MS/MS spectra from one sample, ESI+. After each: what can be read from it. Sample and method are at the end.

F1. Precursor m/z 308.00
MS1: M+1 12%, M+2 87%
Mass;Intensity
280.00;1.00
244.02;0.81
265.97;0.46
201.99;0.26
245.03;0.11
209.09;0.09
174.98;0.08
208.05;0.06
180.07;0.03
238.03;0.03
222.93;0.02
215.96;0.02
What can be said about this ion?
Reads as inorganic or metal-containing ion. A better scan would help confirm this. Estimated probability 0.78. Elutes at 1.0 min. CE 35.

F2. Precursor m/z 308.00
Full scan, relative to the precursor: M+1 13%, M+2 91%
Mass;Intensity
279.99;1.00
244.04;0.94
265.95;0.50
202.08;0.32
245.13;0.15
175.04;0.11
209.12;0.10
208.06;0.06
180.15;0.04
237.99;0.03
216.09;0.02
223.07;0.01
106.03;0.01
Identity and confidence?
Reads as inorganic or metal-containing ion. A better scan would help confirm this. Estimated probability 0.78. Elutes at 1.0 min. CE 35.

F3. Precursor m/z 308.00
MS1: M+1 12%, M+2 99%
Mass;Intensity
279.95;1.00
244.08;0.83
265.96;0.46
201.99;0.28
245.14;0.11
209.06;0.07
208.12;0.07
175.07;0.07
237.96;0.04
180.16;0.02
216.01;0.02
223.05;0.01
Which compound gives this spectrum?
Reads as inorganic or metal-containing ion. Estimated probability 0.80. Elutes at 0.9 min. CE 35.

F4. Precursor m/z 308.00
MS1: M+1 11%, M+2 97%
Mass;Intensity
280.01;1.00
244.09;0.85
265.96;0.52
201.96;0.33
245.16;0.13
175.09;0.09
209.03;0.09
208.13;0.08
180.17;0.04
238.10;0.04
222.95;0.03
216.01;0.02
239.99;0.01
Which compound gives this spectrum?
Reads as inorganic or metal-containing ion. A better scan would help confirm this. Estimated probability 0.78. Elutes at 1.1 min. CE 35.

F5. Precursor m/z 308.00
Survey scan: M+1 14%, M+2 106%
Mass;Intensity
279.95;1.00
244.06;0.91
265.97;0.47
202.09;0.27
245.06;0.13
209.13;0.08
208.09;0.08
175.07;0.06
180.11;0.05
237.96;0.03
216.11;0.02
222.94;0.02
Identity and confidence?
Reads as inorganic or metal-containing ion. A better scan would help confirm this. Estimated probability 0.78. Elutes at 1.0 min. CE 35.

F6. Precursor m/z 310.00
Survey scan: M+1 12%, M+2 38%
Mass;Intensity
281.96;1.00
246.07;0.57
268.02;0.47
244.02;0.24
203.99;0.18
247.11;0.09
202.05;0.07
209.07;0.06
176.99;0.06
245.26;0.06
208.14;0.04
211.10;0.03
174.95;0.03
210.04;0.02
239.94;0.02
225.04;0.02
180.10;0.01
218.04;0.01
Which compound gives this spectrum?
Reads as inorganic or metal-containing ion. A better scan would help confirm this. Estimated probability 0.78. Elutes at 1.0 min. CE 35.

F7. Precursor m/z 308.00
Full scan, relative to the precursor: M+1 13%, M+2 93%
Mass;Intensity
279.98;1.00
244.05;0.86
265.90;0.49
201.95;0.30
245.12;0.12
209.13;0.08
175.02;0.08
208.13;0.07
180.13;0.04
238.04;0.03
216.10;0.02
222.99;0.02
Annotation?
Reads as inorganic or metal-containing ion. A better scan would help confirm this. Estimated probability 0.78. Elutes at 1.1 min. CE 35.

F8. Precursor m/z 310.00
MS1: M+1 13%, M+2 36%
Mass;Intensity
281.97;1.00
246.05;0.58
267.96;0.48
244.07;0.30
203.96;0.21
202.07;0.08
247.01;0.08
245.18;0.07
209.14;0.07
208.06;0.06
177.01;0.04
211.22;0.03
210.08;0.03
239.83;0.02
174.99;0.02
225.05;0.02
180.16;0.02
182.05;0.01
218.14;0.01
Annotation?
Reads as metal adduct ion. Estimated probability 0.52. Elutes at 1.0 min. CE 35.

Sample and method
Listed for the study as a whole: Allium tuberosum, Allium fistulosum x Allium tuberosum, Allium fistulosum, blank sample
Acquired on: LTQ-FT (Thermo Fisher Scientific)
Sample: organism: Allium fistulosum; tissue: leaf; cultivar: Nissatonegi
Data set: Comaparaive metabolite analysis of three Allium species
